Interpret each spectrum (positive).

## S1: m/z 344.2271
• (89.062,12)
• (100.084,5)
• (105.032,9)
• (133.087,8) [C6H13O3+]
• (138.065,6)
• (139.036,6)
• (161.101,6)
• (163.075,100) [C10H11O2+]
• (163.117,4)
• (164.078,23)
• (174.092,4) [C11H12NO+]
• (177.118,7)
• (180.003,6)
• (181.048,6)
• (183.073,6)
• (185.077,15)
• (186.079,7)
• (227.179,6)
• (251.083,4)
• (253.148,8)
• (259.048,5)
• (261.134,7)
• (284.170,7) [C11H26NO7+]
• (286.159,4)
• (289.135,5)
• (291.189,4)
• (309.215,5)
• (310.199,6)
• (311.222,7)
• (324.994,5)
• (326.014,11)
• (327.086,5)
• (327.202,83) [C14H31O8+]
• (328.205,10)
• (342.268,8)
• (344.225,35) [precursor]
ID: Tentatively heptaethylene glycol, OCCOCCOCCOCCOCCOCCOCCO (C14H30O8, [M+NH4]+). Retention 1.7 min.
Possible structures for C14H30O8 [M+NH4]+ (probability): heptaethylene glycol, OCCOCCOCCOCCOCCOCCOCCO (58%) | not listed (42%)

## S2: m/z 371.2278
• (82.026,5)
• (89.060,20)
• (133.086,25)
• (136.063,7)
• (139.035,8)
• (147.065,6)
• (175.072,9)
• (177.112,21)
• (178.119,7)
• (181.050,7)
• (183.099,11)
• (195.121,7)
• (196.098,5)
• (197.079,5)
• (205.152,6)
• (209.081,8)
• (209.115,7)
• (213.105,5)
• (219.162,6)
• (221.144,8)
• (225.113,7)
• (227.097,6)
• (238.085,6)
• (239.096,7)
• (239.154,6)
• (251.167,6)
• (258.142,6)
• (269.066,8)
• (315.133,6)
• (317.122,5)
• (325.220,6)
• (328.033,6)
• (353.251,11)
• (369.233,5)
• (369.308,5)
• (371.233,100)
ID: Candidate ion formulas, none certain: C16H35O9+, score 0.14; C17H31N4O5+, score 0.09. Fragments with one fitting formula: 133.086 C6H13O3+, 89.060 C4H9O2+. Possible markers: 133.086 (polyethylene glycol unit), 89.060 (polyethylene glycol unit). Retention 1.8 min.

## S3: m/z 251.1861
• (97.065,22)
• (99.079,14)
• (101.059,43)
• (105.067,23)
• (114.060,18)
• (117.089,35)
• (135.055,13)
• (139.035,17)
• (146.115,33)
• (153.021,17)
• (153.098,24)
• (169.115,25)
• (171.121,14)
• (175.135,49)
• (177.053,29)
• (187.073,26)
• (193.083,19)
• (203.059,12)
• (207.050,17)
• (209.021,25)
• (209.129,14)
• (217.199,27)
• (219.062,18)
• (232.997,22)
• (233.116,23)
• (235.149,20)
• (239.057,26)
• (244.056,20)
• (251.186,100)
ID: Neutral losses: H2S to 217.199. Retention 1.9 min.

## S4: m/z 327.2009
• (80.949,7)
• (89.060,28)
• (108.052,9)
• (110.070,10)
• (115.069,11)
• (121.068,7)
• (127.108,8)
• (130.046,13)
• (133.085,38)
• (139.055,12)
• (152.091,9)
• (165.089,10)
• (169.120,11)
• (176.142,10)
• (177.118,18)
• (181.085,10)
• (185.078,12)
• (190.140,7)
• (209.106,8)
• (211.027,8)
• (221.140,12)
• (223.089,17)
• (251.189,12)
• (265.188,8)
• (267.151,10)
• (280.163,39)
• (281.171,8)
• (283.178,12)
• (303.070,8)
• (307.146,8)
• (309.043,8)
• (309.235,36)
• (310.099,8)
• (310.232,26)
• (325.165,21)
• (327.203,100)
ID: Ion formula probably C14H31O8+. Retention 2.0 min.

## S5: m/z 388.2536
• (89.059,6) [C4H9O2+ (*CCOCCO)]
• (133.086,17) [C6H13O3+ (*CCOCCOCCO)]
• (177.112,8) [C8H17O4+ (*CCOCCOCCOCCO)]
• (221.136,3)
• (283.175,4)
• (371.227,100) [C16H35O9+]
• (372.227,17)
• (373.235,7)
• (388.254,31) [precursor]
ID: [M+NH4]+ of C16H34O9, probably Octaethylene glycol, OCCOCCOCCOCCOCCOCCOCCOCCO. Likely class: Organooxygen compounds. Retention 2.0 min.
Possible structures for C16H34O9 [M+NH4]+ (probability): Octaethylene glycol, OCCOCCOCCOCCOCCOCCOCCOCCO (88%) | not listed (12%)

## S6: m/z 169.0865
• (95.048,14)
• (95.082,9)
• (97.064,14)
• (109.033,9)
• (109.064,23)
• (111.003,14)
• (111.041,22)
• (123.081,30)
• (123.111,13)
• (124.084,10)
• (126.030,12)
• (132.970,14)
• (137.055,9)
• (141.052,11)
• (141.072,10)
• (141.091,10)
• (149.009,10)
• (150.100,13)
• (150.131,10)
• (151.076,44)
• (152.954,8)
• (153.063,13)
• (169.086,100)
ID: Ion formula C9H13O3+; adduct and structure open. This scan alone may not settle the call. Retention 2.0 min.

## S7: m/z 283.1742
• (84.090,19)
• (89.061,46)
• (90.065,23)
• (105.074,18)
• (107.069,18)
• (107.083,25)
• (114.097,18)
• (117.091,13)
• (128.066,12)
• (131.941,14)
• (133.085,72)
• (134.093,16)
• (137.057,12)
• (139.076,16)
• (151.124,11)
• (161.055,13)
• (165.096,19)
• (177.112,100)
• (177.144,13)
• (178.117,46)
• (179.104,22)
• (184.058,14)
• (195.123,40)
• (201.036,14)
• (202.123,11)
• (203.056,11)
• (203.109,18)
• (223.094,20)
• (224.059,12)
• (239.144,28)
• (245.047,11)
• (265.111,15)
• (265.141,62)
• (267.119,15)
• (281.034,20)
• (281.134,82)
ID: Tentatively Hexaethylene glycol, OCCOCCOCCOCCOCCOCCO (C12H26O7, [M+H]+). Retention 2.1 min.

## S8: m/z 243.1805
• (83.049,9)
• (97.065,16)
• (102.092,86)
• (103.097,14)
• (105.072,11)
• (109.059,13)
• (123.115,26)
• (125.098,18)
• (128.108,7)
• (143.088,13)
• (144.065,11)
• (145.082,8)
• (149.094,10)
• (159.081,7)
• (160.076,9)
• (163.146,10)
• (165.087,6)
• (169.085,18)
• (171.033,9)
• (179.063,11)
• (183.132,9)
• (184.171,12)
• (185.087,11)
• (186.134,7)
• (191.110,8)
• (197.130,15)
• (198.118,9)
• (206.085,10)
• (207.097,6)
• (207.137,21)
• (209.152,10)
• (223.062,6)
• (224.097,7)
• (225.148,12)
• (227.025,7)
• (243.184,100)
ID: Fragments with one fitting formula: 102.092 C5H12NO+. Retention 2.1 min.

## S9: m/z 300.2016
• (89.059,6) [C4H9O2+]
• (133.085,12) [C6H13O3+]
• (177.112,10)
• (283.176,100) [C12H27O7+]
• (284.183,11)
• (285.183,3)
• (300.201,5) [precursor]
ID: Ion formula probably C12H30NO7+. This ion alone may not settle the call. Retention 2.1 min.

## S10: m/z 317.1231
• (87.046,5)
• (102.091,28)
• (105.033,9) [C7H5O+]
• (106.038,5)
• (149.060,100) [C9H9O2+]
• (150.064,19)
• (153.051,7)
• (176.079,5)
• (179.029,5)
• (182.057,11) [C9H10O4+•]
• (183.105,6)
• (187.106,6)
• (194.054,13)
• (197.084,25)
• (204.079,6)
• (205.048,6)
• (207.072,5)
• (207.098,6)
• (209.081,28) [C11H13O4+]
• (210.088,5)
• (219.094,7)
• (221.083,6)
• (223.158,7)
• (227.089,8)
• (227.138,5)
• (248.068,5)
• (263.093,15)
• (264.130,5)
• (265.142,8)
• (271.094,6)
• (281.100,16)
• (282.106,7)
• (283.152,7)
• (284.162,5)
• (299.123,7)
• (315.184,5)
ID: Likely formula C14H20O8 ([M+H]+, ion C14H21O8+). This scan alone may not settle the call. Retention 2.2 min.

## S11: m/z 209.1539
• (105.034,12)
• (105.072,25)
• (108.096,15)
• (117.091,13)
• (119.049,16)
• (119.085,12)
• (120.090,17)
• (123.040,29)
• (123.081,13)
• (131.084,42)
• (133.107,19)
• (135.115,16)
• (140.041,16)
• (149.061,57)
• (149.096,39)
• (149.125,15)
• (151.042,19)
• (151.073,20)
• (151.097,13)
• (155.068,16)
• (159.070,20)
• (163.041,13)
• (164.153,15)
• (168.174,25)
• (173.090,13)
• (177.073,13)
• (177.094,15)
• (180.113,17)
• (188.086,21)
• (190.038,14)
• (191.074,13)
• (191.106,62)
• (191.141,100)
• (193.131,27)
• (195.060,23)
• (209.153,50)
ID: Ion formula C13H21O2+; adduct and structure open. This scan alone may not settle the call. Much of the strong signal is not assigned to this ion. Retention 2.6 min.

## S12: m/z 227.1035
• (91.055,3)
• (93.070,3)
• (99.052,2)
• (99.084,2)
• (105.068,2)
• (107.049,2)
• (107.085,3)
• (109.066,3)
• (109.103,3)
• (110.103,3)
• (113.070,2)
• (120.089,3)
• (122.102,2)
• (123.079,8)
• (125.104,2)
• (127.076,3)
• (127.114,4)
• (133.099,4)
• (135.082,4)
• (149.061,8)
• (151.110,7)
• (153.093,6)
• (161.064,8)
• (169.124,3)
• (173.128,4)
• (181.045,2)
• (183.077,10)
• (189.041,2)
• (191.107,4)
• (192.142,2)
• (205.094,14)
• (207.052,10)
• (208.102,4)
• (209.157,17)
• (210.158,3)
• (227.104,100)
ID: Fragments with one fitting formula: 113.070 C5H9N2O+, 107.085 C8H11+, 107.049 C7H7O+, 93.070 C7H9+. Retention 2.7 min.

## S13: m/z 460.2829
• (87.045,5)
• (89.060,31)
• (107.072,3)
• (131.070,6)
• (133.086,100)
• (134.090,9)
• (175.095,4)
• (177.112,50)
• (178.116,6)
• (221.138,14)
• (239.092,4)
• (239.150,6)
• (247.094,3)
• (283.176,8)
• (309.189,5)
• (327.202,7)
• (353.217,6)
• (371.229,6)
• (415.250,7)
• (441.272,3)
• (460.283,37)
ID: [M+H]+ of C20H42O11, probably decaethylene glycol, OCCOCCOCCOCCOCCOCCOCCOCCOCCOCCO. The selected precursor is its M+1 isotope peak. Retention 2.8 min.

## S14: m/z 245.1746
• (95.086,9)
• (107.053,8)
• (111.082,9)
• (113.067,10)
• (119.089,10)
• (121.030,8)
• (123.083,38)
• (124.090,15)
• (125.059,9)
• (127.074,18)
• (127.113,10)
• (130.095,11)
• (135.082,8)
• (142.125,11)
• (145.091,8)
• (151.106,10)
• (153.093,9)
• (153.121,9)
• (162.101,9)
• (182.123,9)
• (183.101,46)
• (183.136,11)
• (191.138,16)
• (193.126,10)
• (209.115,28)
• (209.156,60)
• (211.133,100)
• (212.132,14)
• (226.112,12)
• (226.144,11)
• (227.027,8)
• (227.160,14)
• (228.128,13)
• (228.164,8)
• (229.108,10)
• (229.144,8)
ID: Ion formula C13H25O4+; adduct and structure open. Retention 2.9 min.

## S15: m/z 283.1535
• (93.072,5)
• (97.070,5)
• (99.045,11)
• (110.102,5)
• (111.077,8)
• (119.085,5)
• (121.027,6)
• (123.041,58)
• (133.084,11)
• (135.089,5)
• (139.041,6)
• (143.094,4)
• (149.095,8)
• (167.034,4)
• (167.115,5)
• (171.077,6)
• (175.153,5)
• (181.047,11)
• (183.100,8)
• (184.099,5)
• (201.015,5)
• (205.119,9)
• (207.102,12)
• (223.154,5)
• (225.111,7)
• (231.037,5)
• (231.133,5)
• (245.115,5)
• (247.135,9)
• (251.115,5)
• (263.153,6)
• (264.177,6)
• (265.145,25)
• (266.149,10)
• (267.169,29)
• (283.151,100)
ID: Not annotated. Retention 2.9 min.

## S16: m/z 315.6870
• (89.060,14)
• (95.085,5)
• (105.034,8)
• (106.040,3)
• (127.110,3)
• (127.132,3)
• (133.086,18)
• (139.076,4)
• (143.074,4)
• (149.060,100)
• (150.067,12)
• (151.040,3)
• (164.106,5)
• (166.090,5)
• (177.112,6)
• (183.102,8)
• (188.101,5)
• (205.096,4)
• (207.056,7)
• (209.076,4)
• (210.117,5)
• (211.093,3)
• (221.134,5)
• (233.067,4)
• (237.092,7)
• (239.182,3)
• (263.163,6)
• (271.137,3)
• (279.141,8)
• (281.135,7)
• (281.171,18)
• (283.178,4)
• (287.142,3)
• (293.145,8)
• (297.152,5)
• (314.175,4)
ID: Fragments with one fitting formula: 95.085 C7H11+, 89.060 C4H9O2+. Retention 3.1 min.

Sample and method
Organism listed for the study: Homo sapiens
Mass spectrometer: maXis
Preparation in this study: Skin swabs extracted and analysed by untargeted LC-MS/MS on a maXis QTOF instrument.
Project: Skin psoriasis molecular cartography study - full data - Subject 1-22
